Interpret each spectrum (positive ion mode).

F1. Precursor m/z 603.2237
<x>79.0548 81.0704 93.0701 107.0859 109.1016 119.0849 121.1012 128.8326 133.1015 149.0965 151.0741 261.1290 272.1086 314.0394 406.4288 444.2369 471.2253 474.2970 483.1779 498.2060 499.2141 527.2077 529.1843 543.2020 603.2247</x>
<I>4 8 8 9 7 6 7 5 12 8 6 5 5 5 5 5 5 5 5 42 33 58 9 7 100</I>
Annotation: Fragments with one fitting formula: 149.0965 C10H13O+, 109.1016 C8H13+, 107.0859 C8H11+, 93.0701 C7H9+, 81.0704 C6H9+, 79.0548 C6H7+. RT 672 s.

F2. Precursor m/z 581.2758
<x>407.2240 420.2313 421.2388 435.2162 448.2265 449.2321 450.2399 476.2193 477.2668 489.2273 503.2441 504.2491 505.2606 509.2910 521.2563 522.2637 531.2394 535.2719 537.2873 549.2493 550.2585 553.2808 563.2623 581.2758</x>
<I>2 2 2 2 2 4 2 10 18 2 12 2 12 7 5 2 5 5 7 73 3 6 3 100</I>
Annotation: Likely formula C34H36N4O5 ([M+H]+, ion C34H37N4O5+). RT 684 s.

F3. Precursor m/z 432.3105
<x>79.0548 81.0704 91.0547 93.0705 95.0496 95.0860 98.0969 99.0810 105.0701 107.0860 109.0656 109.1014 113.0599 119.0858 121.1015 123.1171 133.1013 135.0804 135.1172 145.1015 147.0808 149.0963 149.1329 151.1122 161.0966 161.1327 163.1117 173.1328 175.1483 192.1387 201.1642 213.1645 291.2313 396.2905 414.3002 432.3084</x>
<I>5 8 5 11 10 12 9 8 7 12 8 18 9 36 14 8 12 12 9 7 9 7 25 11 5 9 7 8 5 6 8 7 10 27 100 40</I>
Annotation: Likely formula C26H41NO4 ([M+H]+, ion C26H42NO4+). RT 685 s.
Peaks:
79.0548 C6H7+
81.0704 C6H9+
91.0547 C7H7+
93.0705 C7H9+
95.0496 C6H7O+
95.0860 C7H11+
98.0969 C6H12N+
99.0810 C6H11O+
105.0701 C8H9+
107.0860 C8H11+
109.0656 C7H9O+
109.1014 C8H13+
113.0599 C6H9O2+
119.0858 C9H11+
123.1171 C9H15+
135.0804 C9H11O+
135.1172 C10H15+
147.0808 C10H11O+
149.0963 C10H13O+
149.1329 C11H17+
151.1122 C10H15O+
161.0966 C11H13O+
161.1327 C12H17+
163.1117 C11H15O+
173.1328 C13H17+
175.1483 C13H19+
192.1387 C12H18NO+
201.1642 C15H21+
213.1645 C16H21+
396.2905 C26H38NO2+ (loss of 2 H2O)
432.3084 C26H42NO4+ precursor

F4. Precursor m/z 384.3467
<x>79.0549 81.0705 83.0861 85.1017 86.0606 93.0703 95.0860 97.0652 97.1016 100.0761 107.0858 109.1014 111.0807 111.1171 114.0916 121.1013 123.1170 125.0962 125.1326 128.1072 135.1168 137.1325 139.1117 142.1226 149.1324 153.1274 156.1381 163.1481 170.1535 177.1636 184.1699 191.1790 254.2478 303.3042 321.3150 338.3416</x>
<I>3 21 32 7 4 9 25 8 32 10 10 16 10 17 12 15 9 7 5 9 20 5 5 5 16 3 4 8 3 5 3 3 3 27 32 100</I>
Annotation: Likely formula C23H45NO3 ([M+H]+, ion C23H46NO3+). RT 688 s.
Ranked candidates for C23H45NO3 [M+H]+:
23-amino-23-oxotricosanoic acid, NC(=O)CCCCCCCCCCCCCCCCCCCCCC(=O)O 0.14
something else 0.86
Peaks:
81.0705 C6H9+
83.0861 C6H11+
85.1017 C6H13+
86.0606 C4H8NO+
93.0703 C7H9+
95.0860 C7H11+
97.0652 C6H9O+
97.1016 C7H13+
100.0761 C5H10NO+
107.0858 C8H11+
109.1014 C8H13+
111.0807 C7H11O+
111.1171 C8H15+
114.0916 C6H12NO+
123.1170 C9H15+
125.0962 C8H13O+
125.1326 C9H17+
128.1072 C7H14NO+
135.1168 C10H15+
137.1325 C10H17+
139.1117 C9H15O+
142.1226 C8H16NO+
149.1324 C11H17+
163.1481 C12H19+
177.1636 C13H21+

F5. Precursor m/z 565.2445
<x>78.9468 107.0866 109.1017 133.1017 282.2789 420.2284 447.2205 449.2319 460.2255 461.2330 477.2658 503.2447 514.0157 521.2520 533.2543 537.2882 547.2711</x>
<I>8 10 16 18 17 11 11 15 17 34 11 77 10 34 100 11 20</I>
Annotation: Fragments with one fitting formula: 109.1017 C8H13+. RT 690 s.

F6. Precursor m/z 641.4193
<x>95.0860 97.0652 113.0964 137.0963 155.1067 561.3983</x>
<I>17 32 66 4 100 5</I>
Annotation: [M+H]+ of C42H56O5; best candidate, uncertain: Crassostreaxanthin A acetate, CC(=O)CC1CC(C)C(C)(CC(=O)C(C)=CC=CC(C)=CC=CC=C(C)C=CC=C(C)C#CC2=C(C)CC(OC(C)=O)CC2(C)C)O1. RT 696 s.
Ranked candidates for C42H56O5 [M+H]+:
Crassostreaxanthin A acetate, CC(=O)CC1CC(C)C(C)(CC(=O)C(C)=CC=CC(C)=CC=CC=C(C)C=CC=C(C)C#CC2=C(C)CC(OC(C)=O)CC2(C)C)O1 0.66
something else 0.34
Peaks:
95.0860 C7H11+
97.0652 C6H9O+
113.0964 C7H13O+
137.0963 C9H13O+
155.1067 C9H15O2+

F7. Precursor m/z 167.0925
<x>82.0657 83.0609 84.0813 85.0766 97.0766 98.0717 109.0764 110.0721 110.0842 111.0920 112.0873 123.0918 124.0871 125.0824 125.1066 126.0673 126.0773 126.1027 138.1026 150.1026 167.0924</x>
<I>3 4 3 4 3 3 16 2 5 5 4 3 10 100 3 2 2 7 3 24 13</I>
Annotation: Likely formula C7H10N4O ([M+H]+, ion C7H11N4O+). Class: Organonitrogen compounds. RT 712 s.
Ranked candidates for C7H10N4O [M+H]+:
CC(=O)Nc1nc(C)nc(C)n1 (in silico) 0.09
CC(=O)Nc1nnc(C)c(C)n1 (in silico) 0.05
N-(4-amino-2-methylpyrimidin-5-yl)acetamide, CC(=O)Nc1cnc(C)nc1N 0.04
something else 0.82
Peaks:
109.0764 C6H9N2+ (loss of CH2N2O)
111.0920 C6H11N2+ (loss of CN2O)
124.0871 C6H10N3+ (loss of HNCO)
125.0824 C5H9N4+ (loss of C2H2O)
167.0924 C7H11N4O+ precursor

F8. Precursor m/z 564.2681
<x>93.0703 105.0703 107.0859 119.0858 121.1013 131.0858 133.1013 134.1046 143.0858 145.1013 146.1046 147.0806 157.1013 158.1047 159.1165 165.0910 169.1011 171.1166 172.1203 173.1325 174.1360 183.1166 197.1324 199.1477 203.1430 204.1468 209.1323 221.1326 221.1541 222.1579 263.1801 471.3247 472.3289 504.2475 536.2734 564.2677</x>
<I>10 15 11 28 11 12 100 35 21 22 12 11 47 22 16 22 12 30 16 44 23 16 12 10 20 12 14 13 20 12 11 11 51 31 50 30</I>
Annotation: Ion formula probably C34H35N4O4+. The selected precursor is its M+1 isotope peak. RT 718 s.

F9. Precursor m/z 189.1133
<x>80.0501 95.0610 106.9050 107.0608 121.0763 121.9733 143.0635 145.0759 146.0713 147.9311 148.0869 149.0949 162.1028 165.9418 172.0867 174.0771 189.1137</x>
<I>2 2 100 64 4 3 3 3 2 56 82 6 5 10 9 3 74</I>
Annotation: Composition C10H13N4+; not identified further. RT 758 s.

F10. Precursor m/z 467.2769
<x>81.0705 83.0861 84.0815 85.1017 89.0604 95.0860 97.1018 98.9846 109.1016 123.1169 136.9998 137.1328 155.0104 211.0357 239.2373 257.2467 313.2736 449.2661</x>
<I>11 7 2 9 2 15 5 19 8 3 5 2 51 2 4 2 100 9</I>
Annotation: Ion formula probably C22H44O8P+. RT 783 s.

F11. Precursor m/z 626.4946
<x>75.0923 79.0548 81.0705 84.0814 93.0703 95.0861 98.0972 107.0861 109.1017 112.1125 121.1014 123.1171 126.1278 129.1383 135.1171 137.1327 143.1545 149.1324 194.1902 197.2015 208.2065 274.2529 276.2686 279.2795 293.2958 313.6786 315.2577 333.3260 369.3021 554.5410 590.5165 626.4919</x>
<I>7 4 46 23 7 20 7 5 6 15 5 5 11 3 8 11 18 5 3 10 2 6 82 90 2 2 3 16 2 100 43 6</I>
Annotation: Fragments with one fitting formula: 149.1324 C11H17+, 143.1545 C8H19N2+, 137.1327 C10H17+, 135.1171 C10H15+, 126.1278 C8H16N+, 123.1171 C9H15+, 112.1125 C7H14N+, 109.1017 C8H13+, 98.0972 C6H12N+, 95.0861 C7H11+, 93.0703 C7H9+, 84.0814 C5H10N+, 81.0705 C6H9+, 75.0923 C3H11N2+. Possible markers: 84.0814 (lysine or pipecolate immonium). RT 786 s.

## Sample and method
Source given for the study: environmental samples
Instrument: Q Exactive
Preparation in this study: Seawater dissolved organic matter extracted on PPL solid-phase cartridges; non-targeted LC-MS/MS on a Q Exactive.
Extract: PPL solid-phase extraction
Setting: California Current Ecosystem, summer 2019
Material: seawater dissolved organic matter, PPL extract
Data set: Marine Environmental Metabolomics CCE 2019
